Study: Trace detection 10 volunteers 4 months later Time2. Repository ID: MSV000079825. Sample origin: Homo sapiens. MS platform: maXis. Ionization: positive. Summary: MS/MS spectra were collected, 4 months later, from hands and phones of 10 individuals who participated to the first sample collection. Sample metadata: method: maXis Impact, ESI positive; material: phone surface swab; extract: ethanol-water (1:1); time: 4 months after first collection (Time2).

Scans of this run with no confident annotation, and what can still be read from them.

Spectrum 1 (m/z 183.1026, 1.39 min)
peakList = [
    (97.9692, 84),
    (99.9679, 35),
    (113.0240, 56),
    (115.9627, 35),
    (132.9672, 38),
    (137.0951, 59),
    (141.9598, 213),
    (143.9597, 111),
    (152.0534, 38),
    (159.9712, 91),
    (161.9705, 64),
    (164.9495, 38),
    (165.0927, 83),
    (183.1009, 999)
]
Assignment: Ion formula probably C10H15O3+.

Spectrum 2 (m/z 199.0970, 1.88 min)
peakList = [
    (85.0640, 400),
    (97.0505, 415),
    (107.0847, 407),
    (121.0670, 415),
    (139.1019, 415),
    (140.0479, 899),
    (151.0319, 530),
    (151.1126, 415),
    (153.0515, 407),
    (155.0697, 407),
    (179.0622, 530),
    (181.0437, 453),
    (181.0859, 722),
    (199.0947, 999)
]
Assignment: Ion formula probably C10H15O4+.

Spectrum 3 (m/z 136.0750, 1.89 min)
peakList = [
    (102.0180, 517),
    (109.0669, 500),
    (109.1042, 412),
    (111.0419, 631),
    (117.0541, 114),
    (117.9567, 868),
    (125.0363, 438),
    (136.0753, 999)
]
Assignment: Ion formula probably C8H10NO+. A better scan would help confirm this. Much of the strong signal is not assigned to this ion.

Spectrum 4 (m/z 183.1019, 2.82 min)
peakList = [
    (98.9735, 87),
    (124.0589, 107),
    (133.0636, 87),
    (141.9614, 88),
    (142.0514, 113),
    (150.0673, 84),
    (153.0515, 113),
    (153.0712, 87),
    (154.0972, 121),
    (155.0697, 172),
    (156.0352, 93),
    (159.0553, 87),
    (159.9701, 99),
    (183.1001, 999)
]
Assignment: Ion formula probably C10H15O3+.

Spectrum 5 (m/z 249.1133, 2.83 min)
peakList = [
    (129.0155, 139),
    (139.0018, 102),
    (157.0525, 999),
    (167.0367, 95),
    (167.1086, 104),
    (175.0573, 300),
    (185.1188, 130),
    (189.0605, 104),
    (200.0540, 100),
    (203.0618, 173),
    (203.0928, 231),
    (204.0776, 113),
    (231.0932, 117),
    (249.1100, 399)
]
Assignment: Ion formula probably C14H17O4+. A better scan would help confirm this. Much of the strong signal is not assigned to this ion.

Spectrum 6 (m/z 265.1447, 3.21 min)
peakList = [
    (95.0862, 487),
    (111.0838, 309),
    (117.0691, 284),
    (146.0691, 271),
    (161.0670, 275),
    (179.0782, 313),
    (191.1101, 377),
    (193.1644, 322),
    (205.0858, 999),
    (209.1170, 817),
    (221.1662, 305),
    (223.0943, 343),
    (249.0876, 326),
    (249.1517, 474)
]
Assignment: Ion formula probably C15H21O4+.

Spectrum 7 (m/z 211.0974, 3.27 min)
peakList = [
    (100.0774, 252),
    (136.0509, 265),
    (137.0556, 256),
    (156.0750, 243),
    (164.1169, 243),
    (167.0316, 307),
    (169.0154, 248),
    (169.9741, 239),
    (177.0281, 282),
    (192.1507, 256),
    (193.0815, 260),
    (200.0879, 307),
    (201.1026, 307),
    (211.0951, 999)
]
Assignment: Ion formula probably C11H15O4+. A better scan would help confirm this. Much of the strong signal is not assigned to this ion.

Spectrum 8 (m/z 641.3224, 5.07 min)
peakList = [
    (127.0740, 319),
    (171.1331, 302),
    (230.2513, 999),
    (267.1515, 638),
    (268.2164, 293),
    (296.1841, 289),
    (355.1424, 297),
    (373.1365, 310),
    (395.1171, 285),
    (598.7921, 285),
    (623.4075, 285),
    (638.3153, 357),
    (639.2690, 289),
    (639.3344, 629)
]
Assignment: Ion formula probably C28H56NaO10S2+. What was isolated is the M+2 isotope of that ion.
